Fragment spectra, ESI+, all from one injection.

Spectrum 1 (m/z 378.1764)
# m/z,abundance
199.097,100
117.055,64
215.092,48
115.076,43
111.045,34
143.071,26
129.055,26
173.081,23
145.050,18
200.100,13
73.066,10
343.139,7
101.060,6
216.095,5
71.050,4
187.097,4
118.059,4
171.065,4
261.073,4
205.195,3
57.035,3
Formula candidates: C16H28NO9+ 0.82. Top candidate: [M+NH4]+ of C16H24O9. Under C16H28NO9+: main product ions: 343.139 C16H23O8+, 215.092 C10H15O5+, 199.097 C10H15O4+, 187.097 C9H15O4+, 173.081 C8H13O4+, 145.050 C6H9O4+, 129.055 C6H9O3+, 117.055 C5H9O3+, 115.076 C6H11O2+, 111.045 C6H7O2+, 101.060 C5H9O2+, 73.066 C4H9O+, 71.050 C4H7O+. Observed at 6.9 min.

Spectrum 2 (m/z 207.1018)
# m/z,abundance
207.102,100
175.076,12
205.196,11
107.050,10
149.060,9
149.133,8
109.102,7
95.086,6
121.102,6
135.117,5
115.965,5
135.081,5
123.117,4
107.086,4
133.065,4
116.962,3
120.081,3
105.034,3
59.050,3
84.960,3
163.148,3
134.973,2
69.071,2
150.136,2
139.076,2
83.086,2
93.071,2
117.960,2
Precursor loses CH4O to 175.076, C3H2O3 to 121.102. By mass alone: 135.117 C10H15+, 121.102 C9H13+, 109.102 C8H13+, 107.086 C8H11+, 107.050 C7H7O+, 95.086 C7H11+, 93.071 C7H9+, 83.086 C6H11+, 69.071 C5H9+, 59.050 C3H7O+. Observed at 6.9 min.

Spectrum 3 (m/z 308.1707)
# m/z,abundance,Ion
115.076,100,C6H11O2+
69.071,31,C5H9+
117.055,24,C5H9O3+
105.071,20,C8H9+
129.092,19,C7H13O2+
157.086,19,C8H13O3+
73.066,17,C4H9O+
143.071,15,
101.061,12,C5H9O2+
71.087,8,C5H11+
116.079,7,
269.136,6,
273.134,6,C13H21O6+
131.071,6,C6H11O3+
103.040,5,C4H7O3+
129.055,5,C6H9O3+
135.066,5,C5H11O4+
121.029,4,
57.035,4,
97.102,4,
107.050,3,
219.175,3,
Tentative composition C13H26NO7+. This ion alone may not settle the call. Observed at 6.9 min.

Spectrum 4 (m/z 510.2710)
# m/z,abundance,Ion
209.118,100,C12H17O3+
135.081,29,C9H11O+
117.055,18,C5H9O3+
210.121,13,
173.096,8,C12H13O+
227.084,7,
307.154,7,C17H23O5+
161.096,5,C11H13O+
390.186,5,
115.076,4,C6H11O2+
143.070,4,
325.165,4,
191.107,3,
Ion C26H40NO9+, likely [M+NH4]+ of C26H36O9; structure open. Class: Benzene and substituted derivatives. Observed at 6.9 min.

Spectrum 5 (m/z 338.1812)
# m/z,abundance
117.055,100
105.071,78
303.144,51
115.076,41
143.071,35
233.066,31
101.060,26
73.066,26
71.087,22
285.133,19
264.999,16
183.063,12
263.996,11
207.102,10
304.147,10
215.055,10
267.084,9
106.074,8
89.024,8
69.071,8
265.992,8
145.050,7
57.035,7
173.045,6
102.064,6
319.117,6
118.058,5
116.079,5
Precursor loses H2O + NH3 to 303.144. Formula candidates: C14H28NO8+ 0.69. Top candidate: [M+NH4]+ of C14H24O8. Under C14H28NO8+: peaks explained: 303.144 C14H23O7+, 285.133 C14H21O6+, 207.102 C12H15O3+, 173.045 C7H9O5+, 145.050 C6H9O4+, 117.055 C5H9O3+, 115.076 C6H11O2+, 105.071 C8H9+, 101.060 C5H9O2+, 89.024 C3H5O3+, 73.066 C4H9O+, 71.087 C5H11+, 69.071 C5H9+, 57.035 C3H5O+. Observed at 6.9 min.

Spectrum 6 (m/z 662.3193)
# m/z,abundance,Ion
84.082,100,C5H10N+
140.071,41,C7H10NO2+
259.144,30,C15H19N2O2+
255.170,23,C13H23N2O3+
334.155,23,C20H20N3O2+
112.076,20,C6H10NO+
283.165,16,C14H23N2O4+
362.150,16,C21H20N3O3+
205.098,15,C11H13N2O2+
144.102,10,C7H14NO2+
231.149,10,C14H19N2O+
120.081,7,C8H10N+
215.082,7,C12H11N2O2+
370.177,6,C20H24N3O4+
160.076,6,C10H10NO+
187.087,5,C11H11N2O+
515.248,5,C33H31N4O2+
473.218,4,
335.158,4,
189.103,4,
85.085,3,
363.153,3,
256.173,3,
Tentative composition C35H44N5O8+. Observed at 6.9 min.

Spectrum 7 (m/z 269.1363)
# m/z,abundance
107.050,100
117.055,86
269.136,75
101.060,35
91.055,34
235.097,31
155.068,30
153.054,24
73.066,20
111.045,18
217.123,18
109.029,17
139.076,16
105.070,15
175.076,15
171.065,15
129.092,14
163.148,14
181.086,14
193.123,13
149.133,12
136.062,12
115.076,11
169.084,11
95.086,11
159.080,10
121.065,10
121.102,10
By mass alone: 129.092 C7H13O2+, 117.055 C5H9O3+, 115.076 C6H11O2+, 105.070 C8H9+, 101.060 C5H9O2+, 95.086 C7H11+, 91.055 C7H7+, 73.066 C4H9O+. Possible markers: 91.055 (benzyl or tropylium). Observed at 6.9 min.

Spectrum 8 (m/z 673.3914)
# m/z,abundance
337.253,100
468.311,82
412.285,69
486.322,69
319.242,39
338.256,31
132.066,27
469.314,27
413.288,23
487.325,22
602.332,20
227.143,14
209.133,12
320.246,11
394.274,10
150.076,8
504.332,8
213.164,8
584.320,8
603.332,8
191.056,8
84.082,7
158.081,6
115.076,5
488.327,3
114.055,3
By mass alone: 132.066 C5H10NO3+, 84.082 C5H10N+. Observed at 6.9 min.

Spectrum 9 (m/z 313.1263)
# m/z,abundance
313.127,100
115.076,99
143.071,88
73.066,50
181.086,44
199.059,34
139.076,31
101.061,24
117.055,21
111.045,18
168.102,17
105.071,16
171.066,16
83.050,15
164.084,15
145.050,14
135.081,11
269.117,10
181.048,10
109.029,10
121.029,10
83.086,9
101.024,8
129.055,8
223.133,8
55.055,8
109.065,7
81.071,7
By mass alone: 129.055 C6H9O3+, 117.055 C5H9O3+, 115.076 C6H11O2+, 111.045 C6H7O2+, 109.065 C7H9O+, 109.029 C6H5O2+, 105.071 C8H9+, 101.061 C5H9O2+, 101.024 C4H5O3+, 83.086 C6H11+, 83.050 C5H7O+, 81.071 C6H9+, 73.066 C4H9O+. Formula candidates: C13H22NaO7+ 0.08. Observed at 6.9 min.

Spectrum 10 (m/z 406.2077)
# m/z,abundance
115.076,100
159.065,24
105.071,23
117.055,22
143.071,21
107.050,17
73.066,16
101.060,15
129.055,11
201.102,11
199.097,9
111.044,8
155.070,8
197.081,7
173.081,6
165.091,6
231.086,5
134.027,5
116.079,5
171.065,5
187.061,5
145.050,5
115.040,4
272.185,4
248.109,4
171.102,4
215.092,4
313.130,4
Formula candidates: C18H32NO9+ 0.81. Top candidate: [M+NH4]+ of C18H28O9. Under C18H32NO9+: assigned ions: 231.086 C10H15O6+, 199.097 C10H15O4+, 197.081 C10H13O4+, 187.061 C8H11O5+, 173.081 C8H13O4+, 171.065 C8H11O4+, 165.091 C10H13O2+, 159.065 C7H11O4+, 155.070 C8H11O3+, 145.050 C6H9O4+, 129.055 C6H9O3+, 117.055 C5H9O3+, 115.076 C6H11O2+, 115.040 C5H7O3+, 111.044 C6H7O2+, 107.050 C7H7O+, 105.071 C8H9+, 101.060 C5H9O2+, 73.066 C4H9O+. Observed at 6.9 min.

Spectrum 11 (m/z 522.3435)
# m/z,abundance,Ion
135.081,100,C9H11O+
209.117,76,C12H17O3+
337.253,71,
468.311,60,C29H42NO4+
132.066,50,C5H10NO3+
283.155,41,C15H23O5+
319.242,39,
486.320,33,
173.096,33,C12H13O+
281.174,28,C16H25O4+
191.107,23,C12H15O2+
338.256,21,
117.055,21,C5H9O3+
143.071,21,
115.076,20,C6H11O2+
469.315,18,
335.074,18,
404.208,18,
504.333,18,C29H46NO6+
105.037,15,
253.069,15,
73.066,14,C4H9O+
211.095,13,
227.143,13,C16H19O+
317.121,12,
101.060,12,C5H9O2+
213.164,12,C16H21+
203.180,12,C15H23+
Tentative composition C29H48NO7+. Observed at 6.9 min.

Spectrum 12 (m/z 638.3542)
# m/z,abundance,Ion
337.253,100,C24H33O+
132.066,74,C5H10NO3+
468.310,72,
319.242,58,C24H31+
84.082,35,C5H10N+
209.133,30,C16H17+
469.316,29,
486.320,26,C26H46O8+•
412.285,26,C26H38NO3+
338.256,23,
227.143,22,C16H19O+
213.164,18,C16H21+
191.055,14,C7H11O6+
117.055,14,C5H9O3+
115.076,13,C6H11O2+
320.245,13,
199.149,13,C15H19+
602.335,10,C33H48NO9+
487.321,9,
159.117,6,C12H15+
269.117,6,C17H17O3+
266.087,6,C9H16NO8+
225.164,6,C17H21+
255.173,6,
73.066,6,C4H9O+
147.117,6,C11H15+
211.149,6,C16H19+
120.081,6,C8H10N+
Tentative composition C33H52NO11+. Observed at 6.9 min.

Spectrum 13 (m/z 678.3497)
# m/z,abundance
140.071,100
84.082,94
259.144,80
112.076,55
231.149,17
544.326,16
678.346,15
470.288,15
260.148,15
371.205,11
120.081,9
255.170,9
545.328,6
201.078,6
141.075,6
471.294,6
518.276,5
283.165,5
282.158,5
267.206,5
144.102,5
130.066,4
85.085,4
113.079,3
By mass alone: 120.081 C8H10N+, 84.082 C5H10N+. Possible markers: 84.082 (lysine or pipecolate immonium). Observed at 6.9 min.

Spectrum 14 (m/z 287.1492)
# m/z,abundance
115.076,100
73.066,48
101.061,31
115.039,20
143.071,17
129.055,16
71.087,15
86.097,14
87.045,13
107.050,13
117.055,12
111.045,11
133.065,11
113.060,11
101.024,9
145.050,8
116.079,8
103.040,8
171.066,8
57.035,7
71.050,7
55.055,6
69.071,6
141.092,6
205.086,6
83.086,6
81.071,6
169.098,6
By mass alone: 129.055 C6H9O3+, 117.055 C5H9O3+, 115.039 C5H7O3+, 113.060 C6H9O2+, 111.045 C6H7O2+, 107.050 C7H7O+, 103.040 C4H7O3+, 101.061 C5H9O2+, 101.024 C4H5O3+, 87.045 C4H7O2+, 86.097 C5H12N+, 83.086 C6H11+, 81.071 C6H9+, 73.066 C4H9O+, 71.087 C5H11+, 71.050 C4H7O+, 69.071 C5H9+, 55.055 C4H7+. Observed at 6.9 min.

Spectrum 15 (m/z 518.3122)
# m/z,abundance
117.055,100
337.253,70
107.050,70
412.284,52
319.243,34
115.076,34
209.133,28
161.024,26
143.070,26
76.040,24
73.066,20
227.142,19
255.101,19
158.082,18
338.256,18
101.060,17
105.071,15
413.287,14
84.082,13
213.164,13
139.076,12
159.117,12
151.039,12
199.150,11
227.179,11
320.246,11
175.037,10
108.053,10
By mass alone: 159.117 C12H15+, 117.055 C5H9O3+, 115.076 C6H11O2+, 107.050 C7H7O+, 105.071 C8H9+, 101.060 C5H9O2+, 84.082 C5H10N+, 76.040 C2H6NO2+, 73.066 C4H9O+. Observed at 6.9 min.

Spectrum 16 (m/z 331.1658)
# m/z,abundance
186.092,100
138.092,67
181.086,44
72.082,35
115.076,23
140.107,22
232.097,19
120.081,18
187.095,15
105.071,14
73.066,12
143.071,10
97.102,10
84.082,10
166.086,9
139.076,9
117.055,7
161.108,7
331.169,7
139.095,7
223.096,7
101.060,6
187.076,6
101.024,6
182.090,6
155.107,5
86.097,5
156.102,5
Formula candidates: C18H23N2O4+ 0.79. Top candidate: [M+H]+ of C18H22N2O4. Under C18H23N2O4+: assigned ions: 232.097 C13H14NO3+, 223.096 C12H15O4+, 187.076 C12H11O2+, 186.092 C12H12NO+, 181.086 C10H13O3+, 166.086 C9H12NO2+, 161.108 C10H13N2+, 156.102 C8H14NO2+, 155.107 C9H15O2+, 140.107 C8H14NO+, 139.076 C8H11O2+, 138.092 C8H12NO+, 120.081 C8H10N+, 117.055 C5H9O3+, 115.076 C6H11O2+, 105.071 C8H9+, 101.060 C5H9O2+, 101.024 C4H5O3+, 97.102 C7H13+, 86.097 C5H12N+, 84.082 C5H10N+, 73.066 C4H9O+, 72.082 C4H10N+. Observed at 6.9 min.

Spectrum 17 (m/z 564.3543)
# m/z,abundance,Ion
132.066,100,C5H10NO3+
337.253,83,C24H33O+
468.311,77,C29H42NO4+
319.242,53,
562.331,50,
486.321,38,
504.333,35,C29H46NO6+
117.055,30,C5H9O3+
227.143,29,C16H19O+
469.313,27,
338.256,23,
209.133,23,C16H17+
487.325,16,
505.335,14,
213.164,14,C16H21+
320.246,12,
101.060,12,C5H9O2+
84.082,11,C5H10N+
115.076,11,C6H11O2+
335.237,11,
186.077,10,C8H12NO4+
211.148,9,C16H19+
295.241,9,
199.148,8,C15H19+
412.283,8,
293.227,8,C22H29+
214.108,8,C10H16NO4+
227.179,8,C17H23+
Tentative composition C31H50NO8+. Observed at 6.9 min.

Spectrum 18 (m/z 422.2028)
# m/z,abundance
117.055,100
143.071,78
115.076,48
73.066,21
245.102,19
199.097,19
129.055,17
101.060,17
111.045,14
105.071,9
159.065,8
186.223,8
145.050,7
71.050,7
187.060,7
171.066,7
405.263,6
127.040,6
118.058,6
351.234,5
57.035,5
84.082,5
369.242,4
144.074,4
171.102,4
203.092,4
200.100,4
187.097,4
Formula candidates: C18H32NO10+ 0.74. Top candidate: [M+NH4]+ of C18H28O10. Under C18H32NO10+: fragment formulas: 245.102 C11H17O6+, 203.092 C9H15O5+, 199.097 C10H15O4+, 187.060 C8H11O5+, 186.223 C12H28N+, 171.102 C9H15O3+, 171.066 C8H11O4+, 159.065 C7H11O4+, 145.050 C6H9O4+, 129.055 C6H9O3+, 127.040 C6H7O3+, 117.055 C5H9O3+, 115.076 C6H11O2+, 111.045 C6H7O2+, 105.071 C8H9+, 101.060 C5H9O2+, 73.066 C4H9O+, 71.050 C4H7O+, 57.035 C3H5O+. Observed at 6.9 min.

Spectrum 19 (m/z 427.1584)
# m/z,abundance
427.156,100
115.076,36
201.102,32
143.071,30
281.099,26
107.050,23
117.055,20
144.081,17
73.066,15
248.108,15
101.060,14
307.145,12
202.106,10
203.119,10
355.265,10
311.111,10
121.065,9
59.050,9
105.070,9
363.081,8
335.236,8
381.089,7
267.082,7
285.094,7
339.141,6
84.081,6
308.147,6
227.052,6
By mass alone: 144.081 C10H10N+, 117.055 C5H9O3+, 107.050 C7H7O+, 105.070 C8H9+, 101.060 C5H9O2+, 84.081 C5H10N+, 73.066 C4H9O+. Possible markers: 84.081 (lysine or pipecolate immonium). Observed at 6.9 min.

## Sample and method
Source: Fusarium fujikuroi
Mass spectrometer: Q Exactive
Material: culture extract
Treatment: unconditioned medium control
Medium: high-nitrogen ICI medium (60 mM NH4NO3)
Study: Fusarium
Repository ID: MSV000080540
